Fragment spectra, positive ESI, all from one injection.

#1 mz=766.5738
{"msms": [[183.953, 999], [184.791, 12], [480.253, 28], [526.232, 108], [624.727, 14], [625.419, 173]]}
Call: Ion formula probably C44H81NO7P+. A better scan would help confirm this. Some main peaks are unassigned, so the spectrum may be mixed. Elutes at 19.6 min.

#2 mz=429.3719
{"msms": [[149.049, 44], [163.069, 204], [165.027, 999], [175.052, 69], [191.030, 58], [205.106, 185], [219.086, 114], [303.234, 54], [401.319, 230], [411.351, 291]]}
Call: Composition C29H49O2+; not identified further. A better scan would help confirm this. Some main peaks are unassigned, so the spectrum may be mixed. Elutes at 18.9 min.

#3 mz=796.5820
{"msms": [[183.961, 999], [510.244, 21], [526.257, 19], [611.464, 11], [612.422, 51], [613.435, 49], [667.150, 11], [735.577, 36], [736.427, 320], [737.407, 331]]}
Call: Ion formula probably C45H83NO8P+. A better scan would help confirm this. Some main peaks are unassigned, so the spectrum may be mixed. Elutes at 19.7 min.

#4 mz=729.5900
{"msms": [[184.029, 999, "C8H9O3P+•"], [184.822, 12], [237.056, 68], [680.550, 64], [681.206, 414], [711.504, 142]]}
Call: Likely formula C41H81N2O6P ([M+H]+, ion C41H82N2O6P+). A better scan would help confirm this. Elutes at 18.5 min.

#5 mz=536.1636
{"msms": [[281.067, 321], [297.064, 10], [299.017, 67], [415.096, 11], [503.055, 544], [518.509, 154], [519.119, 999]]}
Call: Reads as siloxane background ion. A better scan would help confirm this. Elutes at 18.4 min.

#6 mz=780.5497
{"msms": [[95.085, 28], [146.982, 999, "C2H5NaO4P+"], [184.073, 158], [263.237, 28], [441.238, 23], [465.238, 69, "C23H39NaO6P+"], [575.504, 503, "C37H67O4+"], [597.486, 835], [721.478, 177, "C39H71NaO8P+ loss of C3H9N"], [780.553, 52, "C42H80NNaO8P+ precursor"]]}
Call: Likely formula C42H80NO8P ([M+Na]+, ion C42H80NNaO8P+). Class: Glycerophospholipids. Elutes at 19.3 min.

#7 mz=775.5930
{"msms": [[146.982, 999], [184.074, 48, "C5H15NO4P+"], [225.222, 25], [272.297, 26], [427.223, 21], [474.298, 61, "C24H45NO6P+"], [570.548, 536], [592.529, 777, "C37H70NO4+ loss of C5H14NO4P"], [716.522, 249, "C39H75NO8P+ loss of C3H9N"], [775.596, 96, "C42H84N2O8P+ precursor"]]}
Call: Ion formula probably C42H84N2O8P+. Class: Glycerophospholipids. A better scan would help confirm this. Elutes at 19.4 min.

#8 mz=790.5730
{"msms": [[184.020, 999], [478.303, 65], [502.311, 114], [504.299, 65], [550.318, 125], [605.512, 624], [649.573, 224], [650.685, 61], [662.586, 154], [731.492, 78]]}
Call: Ion formula probably C46H81NO7P+. A better scan would help confirm this. Some main peaks are unassigned, so the spectrum may be mixed. Elutes at 19.2 min.

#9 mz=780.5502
{"msms": [[146.982, 609, "C2H5NaO4P+"], [441.238, 13], [465.237, 39], [524.312, 11], [575.504, 344, "C37H67O4+"], [597.486, 999], [721.478, 608, "C39H71NaO8P+ loss of C3H9N"], [780.552, 355, "C42H80NNaO8P+ precursor"]]}
Call: Likely formula C42H80NO8P ([M+Na]+, ion C42H80NNaO8P+). Class: Glycerophospholipids. Elutes at 18.9 min.

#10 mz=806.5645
{"msms": [[146.982, 511, "C2H5NaO4P+"], [184.073, 101], [465.238, 28], [467.253, 10], [502.329, 10], [524.313, 13], [601.520, 283, "C39H69O4+"], [623.501, 999], [747.494, 604, "C41H73NaO8P+ loss of C3H9N"], [806.567, 383, "C44H82NNaO8P+ precursor"]]}
Call: Probably PC 36:3, C44H82NO8P, as [M+Na]+. Elutes at 19.2 min.

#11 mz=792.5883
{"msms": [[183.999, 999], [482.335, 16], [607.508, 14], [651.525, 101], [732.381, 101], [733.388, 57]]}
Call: Ion formula probably C46H83NO7P+. Elutes at 19.4 min.

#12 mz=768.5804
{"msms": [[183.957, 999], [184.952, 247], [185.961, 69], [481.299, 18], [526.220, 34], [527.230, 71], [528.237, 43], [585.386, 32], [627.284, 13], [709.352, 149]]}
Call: Ion formula probably C44H81NO7P+. What was isolated is the M+2 isotope of that ion. Elutes at 19.6 min.

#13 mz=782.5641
{"msms": [[184.059, 223, "C8H10NO4+"], [597.510, 35], [598.493, 200, "C39H66O4+•"], [599.494, 87], [721.754, 146], [722.513, 999, "C41H73NO7P+ loss of C3H8O"], [723.459, 442]]}
Call: Tentatively the lipid PC 36:4 (C44H80NO8P, [M+H]+). A better scan would help confirm this. Elutes at 19.1 min.

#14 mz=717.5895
{"msms": [[184.037, 999, "C4H11NO5P+"], [184.896, 20], [575.526, 22], [576.477, 265], [592.572, 13], [593.507, 23], [699.631, 135]]}
Call: Probably SM 35:1;O2, C40H81N2O6P, as [M+H]+. A better scan would help confirm this. Elutes at 19.3 min.

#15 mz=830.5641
{"msms": [[146.982, 517, "C2H5NaO4P+"], [339.290, 21], [441.239, 13], [489.238, 12], [515.253, 33], [625.520, 244, "C41H69O4+"], [647.502, 999], [648.516, 11], [771.495, 185, "C43H73NaO8P+ loss of C3H9N"], [830.568, 50, "C46H82NNaO8P+ precursor"]]}
Call: Likely formula C46H82NO8P ([M+Na]+, ion C46H82NNaO8P+). Class: Glycerophospholipids. Elutes at 18.8 min.

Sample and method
Organism: Homo sapiens
Mass spectrometer: LTQ Velos ETD
Clinical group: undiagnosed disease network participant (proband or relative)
Material: blood plasma
Method: LC-MS/MS lipidomics positive mode
Project: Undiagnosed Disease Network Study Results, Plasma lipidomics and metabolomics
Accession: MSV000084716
